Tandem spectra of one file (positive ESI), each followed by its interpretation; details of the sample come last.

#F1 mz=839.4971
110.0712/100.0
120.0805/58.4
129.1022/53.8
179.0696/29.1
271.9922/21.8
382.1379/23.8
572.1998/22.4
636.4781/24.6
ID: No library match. Formula: undetermined. By mass alone: 129.1022 C6H13N2O+, 120.0805 C8H10N+, 110.0712 C5H8N3+. The spectrum may be mixed. It comes off at 948 s. Collision energy 50.

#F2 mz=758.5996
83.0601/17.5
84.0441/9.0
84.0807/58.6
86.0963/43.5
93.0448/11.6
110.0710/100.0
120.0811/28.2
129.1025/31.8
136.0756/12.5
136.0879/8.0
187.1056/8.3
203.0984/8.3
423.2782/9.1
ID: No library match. Formula: undetermined. By mass alone: 136.0756 C8H10NO+, 129.1025 C6H13N2O+, 120.0811 C8H10N+, 110.0710 C5H8N3+, 93.0448 C5H5N2+, 86.0963 C5H12N+, 84.0807 C5H10N+, 84.0441 C4H6NO+, 83.0601 C4H7N2+. The spectrum may be mixed. It comes off at 948 s. Collision energy 50.

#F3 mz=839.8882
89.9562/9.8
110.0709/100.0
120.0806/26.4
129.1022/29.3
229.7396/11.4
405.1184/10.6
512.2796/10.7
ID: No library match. Formula: undetermined. By mass alone: 129.1022 C6H13N2O+, 120.0806 C8H10N+, 110.0709 C5H8N3+. The spectrum may be mixed. It comes off at 949 s. Collision energy 50.

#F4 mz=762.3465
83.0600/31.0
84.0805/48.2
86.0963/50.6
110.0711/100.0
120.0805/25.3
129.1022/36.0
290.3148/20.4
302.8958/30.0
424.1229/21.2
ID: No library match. Formula: undetermined. By mass alone: 129.1022 C6H13N2O+, 120.0805 C8H10N+, 110.0711 C5H8N3+, 86.0963 C5H12N+, 84.0805 C5H10N+, 83.0600 C4H7N2+. It comes off at 949 s. Collision energy 50.

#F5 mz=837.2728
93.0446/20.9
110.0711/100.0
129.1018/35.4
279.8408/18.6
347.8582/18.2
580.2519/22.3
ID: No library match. Formula: undetermined. By mass alone: 129.1018 C6H13N2O+, 110.0711 C5H8N3+, 93.0446 C5H5N2+. The spectrum may be mixed. It comes off at 949 s. Collision energy 50.

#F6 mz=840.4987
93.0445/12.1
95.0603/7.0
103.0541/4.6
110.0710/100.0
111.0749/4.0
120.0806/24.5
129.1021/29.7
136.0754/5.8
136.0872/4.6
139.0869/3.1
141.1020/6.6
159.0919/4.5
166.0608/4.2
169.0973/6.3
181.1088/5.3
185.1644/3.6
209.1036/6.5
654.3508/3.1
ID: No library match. Formula: undetermined. By mass alone: 169.0973 C8H13N2O2+, 141.1020 C7H13N2O+, 136.0754 C8H10NO+, 129.1021 C6H13N2O+, 120.0806 C8H10N+, 110.0710 C5H8N3+, 95.0603 C5H7N2+, 93.0445 C5H5N2+. The spectrum may be mixed. It comes off at 949 s. Collision energy 50.

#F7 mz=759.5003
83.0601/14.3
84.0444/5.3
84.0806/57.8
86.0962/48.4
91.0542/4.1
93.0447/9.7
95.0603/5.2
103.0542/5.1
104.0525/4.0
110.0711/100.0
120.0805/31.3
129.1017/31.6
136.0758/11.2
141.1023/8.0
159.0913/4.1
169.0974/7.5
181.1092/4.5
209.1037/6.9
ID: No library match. Formula candidates: C40H67N6O8+ (91% of fragment height). By mass alone: 169.0974 C8H13N2O2+, 141.1023 C7H13N2O+, 136.0758 C8H10NO+, 129.1017 C6H13N2O+, 120.0805 C8H10N+, 110.0711 C5H8N3+, 103.0542 C8H7+, 95.0603 C5H7N2+, 93.0447 C5H5N2+, 86.0962 C5H12N+, 84.0806 C5H10N+, 84.0444 C4H6NO+, 83.0601 C4H7N2+. It comes off at 949 s. Collision energy 50.

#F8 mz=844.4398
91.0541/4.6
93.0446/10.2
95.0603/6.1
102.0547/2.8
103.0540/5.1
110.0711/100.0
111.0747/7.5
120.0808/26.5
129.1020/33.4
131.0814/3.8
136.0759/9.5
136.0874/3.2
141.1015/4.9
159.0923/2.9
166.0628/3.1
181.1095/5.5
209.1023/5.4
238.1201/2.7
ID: Tentative composition C37H58N13O10+. This scan alone may not settle the call. (p = 0.71) The spectrum may be mixed. It comes off at 949 s. Collision energy 50.
Peaks: 91.0541: C7H7+; 93.0446: C5H5N2+; 95.0603: C5H7N2+; 103.0540: C8H7+; 110.0711: C5H8N3+; 120.0808: C8H10N+; 129.1020: C6H13N2O+; 136.0759: C8H10NO+; 141.1015: C7H13N2O+

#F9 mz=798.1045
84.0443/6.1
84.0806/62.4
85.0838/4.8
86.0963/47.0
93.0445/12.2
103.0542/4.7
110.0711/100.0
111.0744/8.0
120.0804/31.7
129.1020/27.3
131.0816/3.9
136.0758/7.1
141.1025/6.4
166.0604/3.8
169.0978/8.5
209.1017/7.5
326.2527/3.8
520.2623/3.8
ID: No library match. Formula: undetermined. By mass alone: 141.1025 C7H13N2O+, 136.0758 C8H10NO+, 129.1020 C6H13N2O+, 120.0804 C8H10N+, 110.0711 C5H8N3+, 93.0445 C5H5N2+, 86.0963 C5H12N+, 84.0806 C5H10N+, 84.0443 C4H6NO+. The spectrum may be mixed. It comes off at 950 s. Collision energy 50.

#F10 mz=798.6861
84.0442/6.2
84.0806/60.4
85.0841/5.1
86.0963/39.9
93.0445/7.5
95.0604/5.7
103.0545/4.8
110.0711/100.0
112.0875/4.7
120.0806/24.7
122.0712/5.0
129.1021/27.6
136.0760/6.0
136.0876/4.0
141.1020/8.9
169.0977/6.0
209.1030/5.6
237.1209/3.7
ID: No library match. Formula: undetermined. By mass alone: 141.1020 C7H13N2O+, 129.1021 C6H13N2O+, 120.0806 C8H10N+, 110.0711 C5H8N3+, 95.0604 C5H7N2+, 93.0445 C5H5N2+, 86.0963 C5H12N+, 84.0806 C5H10N+, 84.0442 C4H6NO+. The spectrum may be mixed. It comes off at 950 s. Collision energy 50.

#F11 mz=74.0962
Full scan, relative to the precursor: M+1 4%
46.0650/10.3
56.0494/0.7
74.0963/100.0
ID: Composition C4H12N+; not identified further. (p = 1.00). It comes off at 950 s. Collision energy 50.
Peaks: 46.0650: C2H8N+ (loss of C2H4); 74.0963: precursor

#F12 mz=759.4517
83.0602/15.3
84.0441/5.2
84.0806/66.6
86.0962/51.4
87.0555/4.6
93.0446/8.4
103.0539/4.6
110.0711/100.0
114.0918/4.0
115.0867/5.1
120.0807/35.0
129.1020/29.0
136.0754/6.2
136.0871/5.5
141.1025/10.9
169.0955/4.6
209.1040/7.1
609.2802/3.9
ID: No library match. Formula: undetermined. By mass alone: 141.1025 C7H13N2O+, 136.0871 C7H10N3+, 136.0754 C8H10NO+, 129.1020 C6H13N2O+, 120.0807 C8H10N+, 115.0867 C5H11N2O+, 110.0711 C5H8N3+, 93.0446 C5H5N2+, 86.0962 C5H12N+, 84.0806 C5H10N+, 84.0441 C4H6NO+, 83.0602 C4H7N2+. The spectrum may be mixed. It comes off at 950 s. Collision energy 50.

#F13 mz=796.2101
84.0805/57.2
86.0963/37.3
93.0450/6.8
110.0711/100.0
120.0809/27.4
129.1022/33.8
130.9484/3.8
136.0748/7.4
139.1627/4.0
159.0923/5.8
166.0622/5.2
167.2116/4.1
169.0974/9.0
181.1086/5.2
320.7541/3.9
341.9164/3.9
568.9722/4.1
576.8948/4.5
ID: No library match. Formula: undetermined. By mass alone: 169.0974 C8H13N2O2+, 129.1022 C6H13N2O+, 120.0809 C8H10N+, 110.0711 C5H8N3+, 93.0450 C5H5N2+, 86.0963 C5H12N+, 84.0805 C5H10N+. The spectrum may be mixed. It comes off at 950 s. Collision energy 50.

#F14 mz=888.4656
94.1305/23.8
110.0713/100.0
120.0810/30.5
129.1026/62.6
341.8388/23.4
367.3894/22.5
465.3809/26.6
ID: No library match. Formula: undetermined. By mass alone: 120.0810 C8H10N+, 110.0713 C5H8N3+. The spectrum may be mixed. It comes off at 950 s. Collision energy 50.

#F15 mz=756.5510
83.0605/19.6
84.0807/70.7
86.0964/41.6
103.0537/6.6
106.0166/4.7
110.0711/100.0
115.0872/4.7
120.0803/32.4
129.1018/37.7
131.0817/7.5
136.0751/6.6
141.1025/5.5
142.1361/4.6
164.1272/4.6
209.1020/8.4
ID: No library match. Formula: undetermined. By mass alone: 141.1025 C7H13N2O+, 136.0751 C8H10NO+, 131.0817 C5H11N2O2+, 129.1018 C6H13N2O+, 120.0803 C8H10N+, 110.0711 C5H8N3+, 103.0537 C8H7+, 86.0964 C5H12N+, 84.0807 C5H10N+, 83.0605 C4H7N2+. The spectrum may be mixed. It comes off at 950 s. Collision energy 50.

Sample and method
MS platform: Thermo Orbitrap Exploris 240
Run type: pooled QC
Sample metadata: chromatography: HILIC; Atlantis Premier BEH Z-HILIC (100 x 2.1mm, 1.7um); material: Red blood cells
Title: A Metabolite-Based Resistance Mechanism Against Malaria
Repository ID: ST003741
